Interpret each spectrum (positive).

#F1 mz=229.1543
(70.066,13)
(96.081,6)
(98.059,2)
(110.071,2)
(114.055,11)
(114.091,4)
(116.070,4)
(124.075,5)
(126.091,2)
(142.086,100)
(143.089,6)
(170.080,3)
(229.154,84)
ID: [M]+ of C11H21N2O3; best candidate, uncertain: Tmap, CC(C(=O)N1CCCC1C(=O)[O-])[N+](C)(C)C. Estimated probability 0.69. It comes off at 0.4 min.
Chance of each structure: Tmap, CC(C(=O)N1CCCC1C(=O)[O-])[N+](C)(C)C as [M]+ (0.69); C[N+](C)(C)CCC(=O)N1CCCC1C(=O)O as [M]+ (in silico) (0.03); not listed (0.28)
Peaks: 229.154 C11H21N2O3+ (precursor); 142.086 C7H12NO2+; 124.075 C7H10NO+; 114.055 C5H8NO2+; 96.081 C6H10N+; 70.066 C4H8N+

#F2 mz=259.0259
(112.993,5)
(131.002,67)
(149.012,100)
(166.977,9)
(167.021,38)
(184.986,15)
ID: Likely metal adduct ion. Estimated probability 0.82. It comes off at 5.8 min.

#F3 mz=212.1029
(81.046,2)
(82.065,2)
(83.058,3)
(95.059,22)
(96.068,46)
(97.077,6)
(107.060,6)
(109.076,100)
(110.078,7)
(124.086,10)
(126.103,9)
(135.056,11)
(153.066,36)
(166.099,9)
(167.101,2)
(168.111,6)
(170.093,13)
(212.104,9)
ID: Likely N-Acetyl-3-methylhistidine, CC(=O)NC(Cc1cncn1C)C(=O)O (C9H13N3O3, [M+H]+). Estimated probability 0.78. It comes off at 0.2 min.
Chance of each structure for C9H13N3O3 [M+H]+: N-Acetyl-3-methylhistidine, CC(=O)NC(Cc1cncn1C)C(=O)O (0.78); N-Acetyl-1-methyl-histidine, CC(=O)NC(Cc1cn(C)cn1)C(=O)O (0.03); not listed (0.19)
Peaks: 212.104 C9H14N3O3+ (precursor); 170.093 C7H12N3O2+; 153.066 C7H9N2O2+ from *C(Cc1cncn1C)C(=O)O; 135.056 C7H7N2O+; 126.103 C6H12N3+; 124.086 C6H10N3+; 109.076 C6H9N2+; 107.060 C6H7N2+; 95.059 C5H7N2+ from *Cc1cncn1C

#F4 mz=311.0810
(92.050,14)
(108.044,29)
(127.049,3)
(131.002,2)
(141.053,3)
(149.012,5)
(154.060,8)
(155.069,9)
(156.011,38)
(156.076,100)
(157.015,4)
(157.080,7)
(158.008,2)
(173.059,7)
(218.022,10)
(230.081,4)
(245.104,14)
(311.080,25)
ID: Likely Sulfadimethoxine, COc1cc(NS(=O)(=O)c2ccc(N)cc2)nc(OC)n1 (C12H14N4O4S, [M+H]+). Estimated probability 0.79. It comes off at 4.3 min.
Chance of each structure for C12H14N4O4S [M+H]+: Sulfadimethoxine, COc1cc(NS(=O)(=O)c2ccc(N)cc2)nc(OC)n1 (0.79); sulphamoprine, COc1cc(OC)nc(NS(=O)(=O)c2ccc(N)cc2)n1 (0.09); Sulfadoxine, COc1ncnc(NS(=O)(=O)c2ccc(N)cc2)c1OC (0.05); not listed (0.07)
Peaks: 311.080 C12H15N4O4S+ (precursor); 245.104 C12H13N4O2+; 218.022 C6H8N3O4S+ from *S(=O)(=O)Nc1cc(OC)nc(OC)n1; 156.076 C6H10N3O2+ from *Nc1cc(OC)nc(OC)n1; 156.011 C6H6NO2S+ from *S(=O)(=O)c1ccc(N)cc1; 155.069 C8H11O3+; 154.060 C6H8N3O2+ from *Nc1cc(OC)nc(OC)n1; 108.044 C6H6NO+; 92.050 C6H6N+ from *c1ccc(N)cc1

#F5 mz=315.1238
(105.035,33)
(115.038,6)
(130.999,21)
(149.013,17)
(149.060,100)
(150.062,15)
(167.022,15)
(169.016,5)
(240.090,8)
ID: [M+H]+ of C18H18O5: Diethylene glycol dibenzoate, O=C(OCCOCCOC(=O)c1ccccc1)c1ccccc1, or an isomer much like it. It comes off at 5.1 min.

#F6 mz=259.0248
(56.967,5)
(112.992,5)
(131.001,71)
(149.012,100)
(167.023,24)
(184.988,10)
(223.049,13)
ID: Likely metal adduct ion. Estimated probability 0.82. It comes off at 4.5 min.

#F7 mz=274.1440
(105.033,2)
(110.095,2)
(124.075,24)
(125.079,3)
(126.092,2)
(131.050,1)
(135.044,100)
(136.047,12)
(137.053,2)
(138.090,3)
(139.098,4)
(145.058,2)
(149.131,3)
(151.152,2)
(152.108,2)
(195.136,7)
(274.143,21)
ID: [M+H]+ of C16H19NO3; probably Piperlonguminine, CC(C)CNC(=O)C=CC=Cc1ccc2c(c1)OCO2 or a near isomer. A better scan would help confirm this. Estimated probability 0.81. It comes off at 5.5 min.
Chance of each structure for C16H19NO3 [M+H]+: Piperlonguminine, CC(C)CNC(=O)C=CC=Cc1ccc2c(c1)OCO2 (0.47); 5-(1,3-benzodioxol-5-yl)-N-butan-2-ylpenta-2,4-dienamide, CCC(C)NC(=O)C=CC=Cc1ccc2c(c1)OCO2 (0.04); not listed (0.49)
Peaks: 274.143 C16H20NO3+ (precursor); 135.044 C8H7O2+; 124.075 C7H10NO+

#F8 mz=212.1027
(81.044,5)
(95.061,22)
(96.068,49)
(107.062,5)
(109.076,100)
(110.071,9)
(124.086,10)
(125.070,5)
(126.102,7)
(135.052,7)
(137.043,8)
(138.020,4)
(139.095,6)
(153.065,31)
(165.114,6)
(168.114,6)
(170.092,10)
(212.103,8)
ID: Likely N-Acetyl-3-methylhistidine, CC(=O)NC(Cc1cncn1C)C(=O)O (C9H13N3O3, [M+H]+). Estimated probability 0.77. It comes off at 0.3 min.
Chance of each structure for C9H13N3O3 [M+H]+: N-Acetyl-3-methylhistidine, CC(=O)NC(Cc1cncn1C)C(=O)O (0.77); N-Acetyl-1-methyl-histidine, CC(=O)NC(Cc1cn(C)cn1)C(=O)O (0.03); not listed (0.20)
Peaks: 212.103 C9H14N3O3+ (precursor); 170.092 C7H12N3O2+; 153.065 C7H9N2O2+ from *C(Cc1cncn1C)C(=O)O; 126.102 C6H12N3+; 110.071 C5H8N3+ histidine immonium; 109.076 C6H9N2+; 95.061 C5H7N2+ from *Cc1cncn1C; 81.044 C4H5N2+ from *c1cncn1C

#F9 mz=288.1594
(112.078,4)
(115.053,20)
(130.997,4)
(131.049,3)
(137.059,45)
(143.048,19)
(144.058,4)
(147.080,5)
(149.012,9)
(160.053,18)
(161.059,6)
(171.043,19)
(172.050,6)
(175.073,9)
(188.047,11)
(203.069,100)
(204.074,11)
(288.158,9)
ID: Ion formula probably C17H22NO3+. The call may need more than this one scan. Estimated probability 0.67. It comes off at 5.5 min.
Peaks: 288.158 C17H22NO3+ (precursor); 203.069 C12H11O3+; 188.047 C11H8O3+•; 171.043 C11H7O2+; 147.080 C10H11O+; 137.059 C8H9O2+

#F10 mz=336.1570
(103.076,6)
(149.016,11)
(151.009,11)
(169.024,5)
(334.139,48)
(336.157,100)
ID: Ion formula probably C19H23NNaO3+. A better scan would help confirm this. It comes off at 6.5 min.

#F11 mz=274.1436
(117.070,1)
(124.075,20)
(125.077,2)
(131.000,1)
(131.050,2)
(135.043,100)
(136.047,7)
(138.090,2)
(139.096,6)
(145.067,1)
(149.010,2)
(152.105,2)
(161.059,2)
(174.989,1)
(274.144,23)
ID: Likely Piperamide-C5:1, O=C(C=CCCc1ccc2c(c1)OCO2)N1CCCC1 (C16H19NO3, [M+H]+). Estimated probability 0.71. It comes off at 5.5 min.
Chance of each structure for C16H19NO3 [M+H]+: Piperamide-C5:1, O=C(C=CCCc1ccc2c(c1)OCO2)N1CCCC1 (0.71); not listed (0.29)
Peaks: 274.144 C16H20NO3+ (precursor); 135.043 C8H7O2+ methylenedioxybenzyl or methoxybenzoyl; 124.075 C7H10NO+ from *C=CC(=O)N1CCCC1

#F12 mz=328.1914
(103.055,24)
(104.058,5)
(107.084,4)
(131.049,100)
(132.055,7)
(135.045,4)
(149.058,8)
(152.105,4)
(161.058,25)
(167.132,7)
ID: The ion is C20H26NO3+. A better scan would help confirm this. Estimated probability 0.97. It comes off at 6.9 min.
Peaks: 131.049 C9H7O+

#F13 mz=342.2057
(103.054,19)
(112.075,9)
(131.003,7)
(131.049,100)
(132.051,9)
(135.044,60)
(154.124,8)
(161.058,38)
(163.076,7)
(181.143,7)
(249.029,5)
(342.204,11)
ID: The ion is C21H28NO3+. A better scan would help confirm this. Estimated probability 0.98. It comes off at 7.1 min.
Peaks: 342.204 C21H28NO3+ (precursor); 135.044 C8H7O2+; 131.049 C9H7O+; 112.075 C6H10NO+; 103.054 C8H7+

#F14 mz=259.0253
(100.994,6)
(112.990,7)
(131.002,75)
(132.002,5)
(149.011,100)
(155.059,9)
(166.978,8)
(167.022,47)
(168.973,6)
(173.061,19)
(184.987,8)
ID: Likely metal adduct ion. Estimated probability 0.82. It comes off at 5.2 min.

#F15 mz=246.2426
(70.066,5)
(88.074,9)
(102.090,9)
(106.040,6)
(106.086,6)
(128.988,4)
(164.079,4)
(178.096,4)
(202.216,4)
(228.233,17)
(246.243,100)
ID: The ion is C14H32NO2+. A better scan would help confirm this. Estimated probability 0.98. It comes off at 5.1 min.
Peaks: 246.243 C14H32NO2+ (precursor); 228.233 C14H30NO+; 202.216 C12H28NO+

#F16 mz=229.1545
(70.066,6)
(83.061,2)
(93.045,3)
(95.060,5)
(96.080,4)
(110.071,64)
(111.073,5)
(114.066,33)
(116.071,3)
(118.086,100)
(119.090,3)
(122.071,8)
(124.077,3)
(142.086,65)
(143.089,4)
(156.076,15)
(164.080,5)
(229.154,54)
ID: Likely Tmap, CC(C(=O)N1CCCC1C(=O)[O-])[N+](C)(C)C (C11H21N2O3, [M]+). Estimated probability 0.74. It comes off at 0.3 min.
Chance of each structure for C11H20N2O3 [M]+: Tmap, CC(C(=O)N1CCCC1C(=O)[O-])[N+](C)(C)C (0.74); not listed (0.26)
Peaks: 229.154 C11H21N2O3+ (precursor); 142.086 C7H12NO2+; 118.086 C5H12NO2+; 95.060 C5H7N2+

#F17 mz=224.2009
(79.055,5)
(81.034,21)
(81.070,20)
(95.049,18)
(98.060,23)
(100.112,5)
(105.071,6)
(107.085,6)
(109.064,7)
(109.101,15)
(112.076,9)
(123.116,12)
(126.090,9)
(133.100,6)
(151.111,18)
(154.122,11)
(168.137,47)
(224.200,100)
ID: Probably FA 10:2 amide of isobutylamine, C14H25NO, as [M+H]+. Estimated probability 0.77. It comes off at 6.8 min.
Peaks: 224.200 C14H26NO+ (precursor); 168.137 C10H18NO+; 154.122 C9H16NO+; 151.111 C10H15O+; 123.116 C9H15+; 112.076 C6H10NO+; 109.101 C8H13+; 109.064 C7H9O+; 107.085 C8H11+; 105.071 C8H9+; 100.112 C6H14N+; 98.060 C5H8NO+; 95.049 C6H7O+; 81.070 C6H9+; 81.034 C5H5O+; 79.055 C6H7+

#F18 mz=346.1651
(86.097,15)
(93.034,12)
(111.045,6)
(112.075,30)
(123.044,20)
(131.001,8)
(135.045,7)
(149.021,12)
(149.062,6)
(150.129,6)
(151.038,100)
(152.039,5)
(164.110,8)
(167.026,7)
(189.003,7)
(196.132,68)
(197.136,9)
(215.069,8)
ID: Small ions: 123.044 C7H7O2+, 93.034 C6H5O+, 86.097 C5H12N+. Possible markers: 86.097 (leucine or isoleucine immonium). Formula: undetermined. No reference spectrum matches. It comes off at 4.6 min.

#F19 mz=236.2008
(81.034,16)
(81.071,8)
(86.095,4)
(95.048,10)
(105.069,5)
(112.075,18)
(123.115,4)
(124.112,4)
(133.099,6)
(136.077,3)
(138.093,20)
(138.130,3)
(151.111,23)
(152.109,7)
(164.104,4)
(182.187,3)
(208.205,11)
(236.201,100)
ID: Probably FA 10:2 amide of piperidine, C15H25NO, as [M+H]+. Estimated probability 0.75. It comes off at 7.1 min.
Peaks: 236.201 C15H26NO+ (precursor); 208.205 C14H26N+; 151.111 C10H15O+; 124.112 C8H14N+; 112.075 C6H10NO+; 105.069 C8H9+; 95.048 C6H7O+; 86.095 C5H12N+; 81.034 C5H5O+

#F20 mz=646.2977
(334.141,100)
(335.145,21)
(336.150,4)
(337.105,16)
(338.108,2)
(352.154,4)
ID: Tentative formulas, best first: C30H49NO12P+ 0.11. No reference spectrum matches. It comes off at 6.6 min.

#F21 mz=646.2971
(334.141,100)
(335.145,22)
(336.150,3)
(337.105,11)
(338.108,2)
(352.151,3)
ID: Tentative formulas, best first: C30H49NO12P+ 0.09. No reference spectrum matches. It comes off at 6.6 min.

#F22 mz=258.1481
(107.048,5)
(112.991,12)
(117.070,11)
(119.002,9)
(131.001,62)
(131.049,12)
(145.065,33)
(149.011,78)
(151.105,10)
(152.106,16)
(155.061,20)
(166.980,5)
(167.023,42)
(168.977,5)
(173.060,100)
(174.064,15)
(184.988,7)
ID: The ion is C16H20NO2+. A better scan would help confirm this. Much of the strong signal is not assigned to this ion. It comes off at 5.3 min.

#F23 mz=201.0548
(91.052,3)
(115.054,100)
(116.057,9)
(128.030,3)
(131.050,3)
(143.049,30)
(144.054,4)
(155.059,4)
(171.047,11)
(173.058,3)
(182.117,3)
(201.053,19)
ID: Ion formula probably C12H9O3+. The call may need more than this one scan. Estimated probability 0.84. It comes off at 6.1 min.
Chance of each structure for C12H10O4 [M+H-H2O]+: Piperic Acid, O=C(O)C=CC=Cc1ccc2c(c1)OCO2 (0.30); not listed (0.70)
Peaks: 201.053 C12H9O3+ (precursor); 143.049 C10H7O+; 115.054 C9H7+

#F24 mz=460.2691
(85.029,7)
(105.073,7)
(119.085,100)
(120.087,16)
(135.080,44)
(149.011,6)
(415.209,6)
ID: Small ions: 135.080 C9H11O+, 119.085 C9H11+, 85.029 C4H5O2+. Formula: undetermined. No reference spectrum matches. It comes off at 6.3 min.

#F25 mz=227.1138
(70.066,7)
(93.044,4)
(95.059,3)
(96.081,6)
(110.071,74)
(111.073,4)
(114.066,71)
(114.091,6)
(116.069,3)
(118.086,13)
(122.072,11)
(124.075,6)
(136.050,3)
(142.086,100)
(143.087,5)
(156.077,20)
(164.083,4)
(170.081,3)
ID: Likely Carnosine, NCCC(=O)NC(Cc1cnc[nH]1)C(=O)O (C9H14N4O3, [M+H]+). Estimated probability 0.85. It comes off at 0.2 min.
Chance of each structure for C9H14N4O3 [M+H]+: Carnosine, NCCC(=O)NC(Cc1cnc[nH]1)C(=O)O (0.85); not listed (0.15)
Peaks: 156.077 C6H10N3O2+ from *NC(Cc1cnc[nH]1)C(=O)O; 142.086 C7H12NO2+; 124.075 C7H10NO+; 122.072 C6H8N3+; 118.086 C5H12NO2+; 114.091 C6H12NO+; 114.066 C4H8N3O+; 110.071 C5H8N3+ histidine immonium; 96.081 C6H10N+; 70.066 C4H8N+

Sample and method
Source given for the study: food metagenome
Acquired on: maXis
Food category: food_source_complex
Setting: solid material, frozen
Extract: ethanol-water (19:1)
Material: Chicken_breast_NS_as_to_cooking_method_NS_as_to_skin_eaten
Method: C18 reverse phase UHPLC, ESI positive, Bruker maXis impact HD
Data set: GFOP - Food - Beverage - Data set 1
